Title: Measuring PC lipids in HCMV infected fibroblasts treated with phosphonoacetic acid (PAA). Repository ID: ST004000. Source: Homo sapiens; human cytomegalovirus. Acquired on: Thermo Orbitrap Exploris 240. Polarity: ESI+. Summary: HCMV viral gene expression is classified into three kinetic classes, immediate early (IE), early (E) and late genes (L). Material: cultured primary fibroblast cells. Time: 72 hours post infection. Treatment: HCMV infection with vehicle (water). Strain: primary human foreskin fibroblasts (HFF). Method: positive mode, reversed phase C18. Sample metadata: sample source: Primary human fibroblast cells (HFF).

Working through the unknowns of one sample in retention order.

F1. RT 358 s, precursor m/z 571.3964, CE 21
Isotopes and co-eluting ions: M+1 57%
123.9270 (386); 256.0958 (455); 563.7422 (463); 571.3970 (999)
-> Tentative composition C33H56NaO6+. Another ion of the same compound would help confirm this.

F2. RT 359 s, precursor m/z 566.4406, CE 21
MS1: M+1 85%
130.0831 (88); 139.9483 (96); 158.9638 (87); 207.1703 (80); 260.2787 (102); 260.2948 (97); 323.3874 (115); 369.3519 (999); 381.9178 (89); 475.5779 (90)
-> No confident formula. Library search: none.

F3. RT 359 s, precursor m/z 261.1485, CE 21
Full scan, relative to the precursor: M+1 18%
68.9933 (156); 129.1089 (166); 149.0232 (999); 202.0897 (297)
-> Tentative composition C16H21O3+. (p = 0.85).
Chance of each structure for C16H22O4 [M+H-H2O]+: Dibutyl phthalate, CCCCOC(=O)c1ccccc1C(=O)OCCCC, p=0.30; none of these, p=0.70
Peaks: 149.0232: C8H5O3+ (loss of C8H16)

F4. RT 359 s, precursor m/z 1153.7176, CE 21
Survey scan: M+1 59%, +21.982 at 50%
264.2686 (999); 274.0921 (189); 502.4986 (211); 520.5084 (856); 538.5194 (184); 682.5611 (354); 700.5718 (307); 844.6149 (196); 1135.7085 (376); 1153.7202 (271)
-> Tentatively GM3 d18:1/16:0, CCCCCCCCCCCCCC=CC(O)C(COC1OC(CO)C(OC2OC(CO)C(O)C(OC3(C(=O)O)CC(O)C(NC(C)=O)C(C(O)C(O)CO)O3)C2O)C(O)C1O)NC(=O)CCCCCCCCCCCCCCC or a related isomer (C57H104N2O21, [M+H]+). Class: Sphingolipids. (p = 0.57).
Chance of each structure for C57H104N2O21 [M+H]+: GM3 d18:1/16:0, CCCCCCCCCCCCCC=CC(O)C(COC1OC(CO)C(OC2OC(CO)C(O)C(OC3(C(=O)O)CC(O)C(NC(C)=O)C(C(O)C(O)CO)O3)C2O)C(O)C1O)NC(=O)CCCCCCCCCCCCCCC, p=0.57; none of these, p=0.43
Peaks: 264.2686: C18H34N+; 274.0921: C11H16NO7+; 502.4986: C34H64NO+; 682.5611: C40H76NO7+; 700.5718: C40H78NO8+; 844.6149: C46H86NO12+; 1135.7085: C57H103N2O20+ (loss of H2O); 1153.7202: C57H105N2O21+ precursor

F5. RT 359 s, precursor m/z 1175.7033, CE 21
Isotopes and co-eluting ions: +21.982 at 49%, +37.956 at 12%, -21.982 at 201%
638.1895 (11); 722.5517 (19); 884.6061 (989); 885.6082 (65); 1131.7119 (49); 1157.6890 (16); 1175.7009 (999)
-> Tentatively CCCCCCCCCCC=CC(O)C(COC1OC(CO)C(OC2OC(CO)C(O)C(OC3(C(=O)O)CC(O)C(NC(C)=O)C(C(O)C(O)CO)O3)C2O)C(O)C1O)NC(=O)CCCCCCCCCCCCCCCCCC or a related isomer (C57H104N2O21, [M+Na]+). Class: Sphingolipids. (p = 0.52).
Chance of each structure for C57H104N2O21 [M+Na]+: GM3 d18:1/16:0, CCCCCCCCCCCCCC=CC(O)C(COC1OC(CO)C(OC2OC(CO)C(O)C(OC3(C(=O)O)CC(O)C(NC(C)=O)C(C(O)C(O)CO)O3)C2O)C(O)C1O)NC(=O)CCCCCCCCCCCCCCC, p=0.30; CCCCCCCCCCCC=CC(O)C(COC1OC(CO)C(OC2OC(CO)C(O)C(OC3(C(=O)O)CC(O)C(NC(C)=O)C(C(O)C(O)CO)O3)C2O)C(O)C1O)NC(=O)CCCCCCCCCCCCCCCCC, p=0.06; GM3 d20:1/14:0, CCCCCCCCCCCCCCCC=CC(O)C(COC1OC(CO)C(OC2OC(CO)C(O)C(OC3(C(=O)O)CC(O)C(NC(C)=O)C(C(O)C(O)CO)O3)C2O)C(O)C1O)NC(=O)CCCCCCCCCCCCC, p=0.06; CCCCCCCCCCC=CC(O)C(COC1OC(CO)C(OC2OC(CO)C(O)C(OC3(C(=O)O)CC(O)C(NC(C)=O)C(C(O)C(O)CO)O3)C2O)C(O)C1O)NC(=O)CCCCCCCCCCCCCCCCCC, p=0.04; CCCCCCCCCCCCC=CC(O)C(COC1OC(CO)C(OC2OC(CO)C(O)C(OC3(C(=O)O)CC(O)C(NC(C)=O)C(C(O)C(O)CO)O3)C2O)C(O)C1O)NC(=O)CCCCCCCCCCCCCCCC, p=0.03; none of these, p=0.51
Peaks: 884.6061: C46H87NNaO13+; 1131.7119: C56H104N2NaO19+ (loss of CO2); 1175.7009: C57H104N2NaO21+ precursor

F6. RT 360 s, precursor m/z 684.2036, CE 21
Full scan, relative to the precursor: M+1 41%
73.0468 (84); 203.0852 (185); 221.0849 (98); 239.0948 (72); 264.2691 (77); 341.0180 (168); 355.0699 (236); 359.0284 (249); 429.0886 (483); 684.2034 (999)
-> Likely siloxane background ion. (p = 0.95)

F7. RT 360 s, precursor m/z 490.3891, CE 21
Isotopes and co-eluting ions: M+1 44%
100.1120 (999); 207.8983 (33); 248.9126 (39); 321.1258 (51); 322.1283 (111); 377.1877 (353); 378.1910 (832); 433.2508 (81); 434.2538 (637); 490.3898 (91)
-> Tentative composition C30H52NO4+. A better scan would help confirm this.

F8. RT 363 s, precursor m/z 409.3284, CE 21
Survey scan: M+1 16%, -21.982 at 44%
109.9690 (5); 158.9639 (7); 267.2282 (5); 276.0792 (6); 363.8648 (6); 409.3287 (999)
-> Composition C23H46NaO4+; not identified further. Another ion of the same compound would help confirm this.

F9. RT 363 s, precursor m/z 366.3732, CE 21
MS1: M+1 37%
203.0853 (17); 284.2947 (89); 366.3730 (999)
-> Composition C24H48NO+; not identified further. (p = 0.98).
Peaks: 284.2947: C18H38NO+ (loss of C6H10); 366.3730: C24H48NO+ precursor

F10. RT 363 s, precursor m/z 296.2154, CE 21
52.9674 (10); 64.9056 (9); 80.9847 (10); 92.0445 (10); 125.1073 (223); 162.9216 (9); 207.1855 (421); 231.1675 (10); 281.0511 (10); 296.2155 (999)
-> Candidate ion formulas, none certain: C16H30N3S+ 0.63. Under C16H30N3S+: peaks explained: 207.1855 C13H23N2+, 125.1073 C7H13N2+. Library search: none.

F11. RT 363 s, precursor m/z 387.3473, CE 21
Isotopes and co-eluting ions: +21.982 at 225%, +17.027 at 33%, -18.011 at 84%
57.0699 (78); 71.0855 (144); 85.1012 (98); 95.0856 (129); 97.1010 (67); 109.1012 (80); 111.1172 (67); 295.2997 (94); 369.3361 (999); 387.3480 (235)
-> A weak lead: MG 20:0, C23H46O4, [M+H]+. (p = 0.65).
Peaks: 57.0699: C4H9+; 71.0855: C5H11+; 85.1012: C6H13+; 95.0856: C7H11+; 97.1010: C7H13+; 109.1012: C8H13+; 111.1172: C8H15+; 295.2997: C20H39O+ (loss of C3H8O3); 369.3361: C23H45O3+ (loss of H2O); 387.3480: C23H47O4+ precursor

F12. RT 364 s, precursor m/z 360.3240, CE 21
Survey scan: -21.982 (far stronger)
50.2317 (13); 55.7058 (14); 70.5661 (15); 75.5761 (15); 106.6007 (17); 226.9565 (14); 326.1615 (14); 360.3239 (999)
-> Composition C22H43NNaO+; not identified further. Another ion of the same compound would help confirm this.

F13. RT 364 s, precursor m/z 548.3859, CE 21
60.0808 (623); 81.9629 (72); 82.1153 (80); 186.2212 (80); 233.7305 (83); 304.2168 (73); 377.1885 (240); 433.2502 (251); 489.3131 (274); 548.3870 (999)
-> Neutral losses: C3H9N to 489.3131. Candidate ion formulas, none certain: C32H55NO4P+ 0.28. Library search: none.

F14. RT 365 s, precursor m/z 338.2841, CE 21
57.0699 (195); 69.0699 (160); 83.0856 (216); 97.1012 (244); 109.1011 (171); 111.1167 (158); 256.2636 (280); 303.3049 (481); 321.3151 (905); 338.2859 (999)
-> No confident formula. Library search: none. The spectrum may be mixed.

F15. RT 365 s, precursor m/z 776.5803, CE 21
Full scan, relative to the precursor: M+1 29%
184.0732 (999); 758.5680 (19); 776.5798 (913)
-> A weak lead: PC O-34:2;O2, C42H82NO9P, [M+H]+. (p = 0.54).
Peaks: 184.0732: C5H15NO4P+; 776.5798: C42H83NO9P+ precursor

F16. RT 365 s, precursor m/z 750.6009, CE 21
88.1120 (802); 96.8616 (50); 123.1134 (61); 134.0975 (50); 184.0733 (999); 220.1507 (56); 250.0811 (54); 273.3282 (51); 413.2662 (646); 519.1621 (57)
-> Candidate ion formulas, none certain: C41H85NO8P+ 0.48. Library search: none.

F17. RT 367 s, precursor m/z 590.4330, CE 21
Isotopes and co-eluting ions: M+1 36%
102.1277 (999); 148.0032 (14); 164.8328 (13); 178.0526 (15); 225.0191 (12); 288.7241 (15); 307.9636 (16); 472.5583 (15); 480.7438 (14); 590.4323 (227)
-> Candidate ion formulas, none certain: C35H61NO4P+ 0.44. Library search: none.

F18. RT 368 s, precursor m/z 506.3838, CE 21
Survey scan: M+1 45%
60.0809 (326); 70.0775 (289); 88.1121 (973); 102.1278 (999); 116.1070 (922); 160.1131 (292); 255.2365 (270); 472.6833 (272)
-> Tentative composition C30H52NO5+. (p = 0.84).
Peaks: 60.0809: C3H10N+; 88.1121: C5H14N+; 102.1278: C6H16N+; 116.1070: C6H14NO+

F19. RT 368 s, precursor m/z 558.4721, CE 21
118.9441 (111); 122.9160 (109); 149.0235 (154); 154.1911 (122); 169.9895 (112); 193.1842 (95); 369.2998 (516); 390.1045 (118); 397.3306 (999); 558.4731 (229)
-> Tentative composition C32H64NO6+.
Peaks: 149.0235: C8H5O3+; 369.2998: C22H41O4+ (loss of C10H23NO2); 397.3306: C24H45O4+ (loss of C8H19NO2); 558.4731: C32H64NO6+ precursor

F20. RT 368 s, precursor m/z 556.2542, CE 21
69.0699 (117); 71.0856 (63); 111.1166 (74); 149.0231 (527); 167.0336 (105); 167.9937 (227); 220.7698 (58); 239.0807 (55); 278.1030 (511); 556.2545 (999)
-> No confident formula. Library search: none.

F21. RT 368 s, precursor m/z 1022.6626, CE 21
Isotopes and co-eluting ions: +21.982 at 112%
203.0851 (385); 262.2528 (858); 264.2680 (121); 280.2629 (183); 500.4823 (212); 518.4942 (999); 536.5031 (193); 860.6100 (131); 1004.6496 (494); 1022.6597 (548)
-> Tentatively CCCCCCCCCC=CCCC=CC(O)C(COC1OC(CO)C(OC2OC(CO)C(OC3OC(CO)C(O)C(O)C3O)C(O)C2O)C(O)C1O)NC(=O)CCCCCCCCCCCCCCC or a related isomer (C52H95NO18, [M+H]+). (p = 0.52).
Chance of each structure for C52H95NO18 [M+H]+: CCCCCCCCCC=CCCC=CC(O)C(COC1OC(CO)C(OC2OC(CO)C(OC3OC(CO)C(O)C(O)C3O)C(O)C2O)C(O)C1O)NC(=O)CCCCCCCCCCCCCCC, p=0.31; CCCCCCCCCCCCCCCCCCCCCCCC=CCCC=CC(O)C(COC1OC(CO)C(OC2OC(CO)C(OC3OC(CO)C(O)C(O)C3O)C(O)C2O)C(O)C1O)NC(C)=O, p=0.05; CCCCCCCCCCCCCCCCCCCCCCC=CCCC=CC(O)C(COC1OC(CO)C(OC2OC(CO)C(OC3OC(CO)C(O)C(O)C3O)C(O)C2O)C(O)C1O)NC(=O)CC, p=0.04; none of these, p=0.60
Peaks: 203.0851: C16H11+; 262.2528: C18H32N+; 264.2680: C18H34N+; 280.2629: C18H34NO+; 500.4823: C34H62NO+; 518.4942: C34H64NO2+; 860.6100: C46H86NO13+ (loss of C6H10O5); 1004.6496: C52H94NO17+ (loss of H2O); 1022.6597: C52H96NO18+ precursor

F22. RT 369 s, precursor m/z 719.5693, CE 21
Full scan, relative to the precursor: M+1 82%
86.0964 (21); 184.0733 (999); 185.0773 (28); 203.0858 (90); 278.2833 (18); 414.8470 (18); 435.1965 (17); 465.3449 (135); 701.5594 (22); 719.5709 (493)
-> C39H80N2O7P+; most likely C39H79N2O7P as [M+H]+. No structure assigned. (p = 0.89).
Peaks: 184.0733: C5H15NO4P+; 203.0858: C16H11+; 465.3449: C23H50N2O5P+; 719.5709: C39H80N2O7P+ precursor

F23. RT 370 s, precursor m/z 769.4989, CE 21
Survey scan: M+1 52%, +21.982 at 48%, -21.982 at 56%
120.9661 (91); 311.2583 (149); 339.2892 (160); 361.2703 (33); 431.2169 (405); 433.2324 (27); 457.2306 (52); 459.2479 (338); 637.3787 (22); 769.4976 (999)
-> C40H75NaO10P+; most likely C40H75O10P as [M+Na]+. No structure assigned. Class: Glycerophospholipids. (p = 0.89).
Peaks: 311.2583: C19H35O3+; 339.2892: C21H39O3+; 361.2703: C21H38NaO3+; 431.2169: C19H37NaO7P+; 433.2324: C19H39NaO7P+; 459.2479: C21H41NaO7P+; 769.4976: C40H75NaO10P+ precursor

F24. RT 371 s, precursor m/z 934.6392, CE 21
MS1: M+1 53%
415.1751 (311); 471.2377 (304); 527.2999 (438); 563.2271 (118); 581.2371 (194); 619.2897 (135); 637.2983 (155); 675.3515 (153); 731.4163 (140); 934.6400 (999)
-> Tentatively CC(C)(C)c1cc(CCC(=O)OCC(CO)(COC(=O)CCc2cc(C(C)(C)C)c(O)c(C(C)(C)C)c2)COC(=O)CCc2cc(C(C)(C)C)c(O)c(C(C)(C)C)c2)cc(C(C)(C)C)c1O or a related isomer (C56H84O10, [M+NH4]+). (p = 0.51).
Chance of each structure for C56H84O10 [M+NH4]+: CC(C)(C)c1cc(CCC(=O)OCC(CO)(COC(=O)CCc2cc(C(C)(C)C)c(O)c(C(C)(C)C)c2)COC(=O)CCc2cc(C(C)(C)C)c(O)c(C(C)(C)C)c2)cc(C(C)(C)C)c1O, p=0.39; none of these, p=0.61
Peaks: 415.1751: C23H27O7+; 471.2377: C27H35O7+; 527.2999: C31H43O7+; 581.2371: C32H37O10+; 934.6400: C56H88NO10+ precursor

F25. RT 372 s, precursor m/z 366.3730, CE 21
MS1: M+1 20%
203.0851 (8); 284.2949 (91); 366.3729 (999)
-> Composition C24H48NO+; not identified further. (p = 0.98).
Peaks: 284.2949: C18H38NO+ (loss of C6H10); 366.3729: C24H48NO+ precursor

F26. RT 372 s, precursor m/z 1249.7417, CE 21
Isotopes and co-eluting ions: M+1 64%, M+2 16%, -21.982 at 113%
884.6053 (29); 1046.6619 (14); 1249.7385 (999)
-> C60H110N2NaO23+; most likely C60H110N2O23 as [M+Na]+. No structure assigned. Class: Sphingolipids. (p = 0.86).
Chance of each structure for C60H110N2O23 [M+Na]+: Gb4Cer d18:1/16:0, CCCCCCCCCCCCCC=CC(O)C(COC1OC(CO)C(OC2OC(CO)C(OC3OC(CO)C(O)C(OC4OC(CO)C(O)C(O)C4NC(C)=O)C3O)C(O)C2O)C(O)C1O)NC(=O)CCCCCCCCCCCCCCC, p=0.14; iGb4Cer d18:0/16:1, CCCCCCC=CCCCCCCCC(=O)NC(COC1OC(CO)C(OC2OC(CO)C(O)C(OC3OC(CO)C(O)C(OC4OC(CO)C(O)C(O)C4NC(C)=O)C3O)C2O)C(O)C1O)C(O)CCCCCCCCCCCCCCC, p=0.03; none of these, p=0.83
Peaks: 884.6053: C46H87NNaO13+; 1249.7385: C60H110N2NaO23+ precursor

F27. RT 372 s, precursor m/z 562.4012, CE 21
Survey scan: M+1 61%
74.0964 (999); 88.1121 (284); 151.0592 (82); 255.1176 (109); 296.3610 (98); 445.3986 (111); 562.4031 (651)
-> No confident formula. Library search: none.

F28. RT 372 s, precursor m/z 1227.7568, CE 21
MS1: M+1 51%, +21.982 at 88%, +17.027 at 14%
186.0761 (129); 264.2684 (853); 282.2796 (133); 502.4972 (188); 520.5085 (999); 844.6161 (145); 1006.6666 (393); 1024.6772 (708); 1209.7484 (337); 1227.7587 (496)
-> Composition C60H111N2O23+; not identified further. Class: Sphingolipids. (p = 0.98).
Peaks: 186.0761: C8H12NO4+; 264.2684: C18H34N+; 282.2796: C18H36NO+; 502.4972: C34H64NO+; 844.6161: C46H86NO12+; 1006.6666: C52H96NO17+; 1024.6772: C52H98NO18+; 1209.7484: C60H109N2O22+ (loss of H2O); 1227.7587: C60H111N2O23+ precursor

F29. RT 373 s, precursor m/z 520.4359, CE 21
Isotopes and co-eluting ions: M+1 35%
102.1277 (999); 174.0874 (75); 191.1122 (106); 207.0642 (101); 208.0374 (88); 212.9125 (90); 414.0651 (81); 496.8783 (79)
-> Tentative composition C32H58NO4+. (p = 0.51).
Peaks: 102.1277: C6H16N+; 207.0642: C11H11O4+

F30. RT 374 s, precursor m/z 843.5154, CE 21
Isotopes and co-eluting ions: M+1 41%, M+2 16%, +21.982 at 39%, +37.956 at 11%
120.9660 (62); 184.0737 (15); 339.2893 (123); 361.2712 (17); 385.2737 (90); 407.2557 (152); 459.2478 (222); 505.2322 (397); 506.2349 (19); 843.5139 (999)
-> Tentative composition C46H77NaO10P+.
Peaks: 339.2893: C21H39O3+; 361.2712: C21H38NaO3+; 385.2737: C25H37O3+; 459.2478: C21H41NaO7P+; 505.2322: C25H39NaO7P+; 843.5139: C46H77NaO10P+ precursor
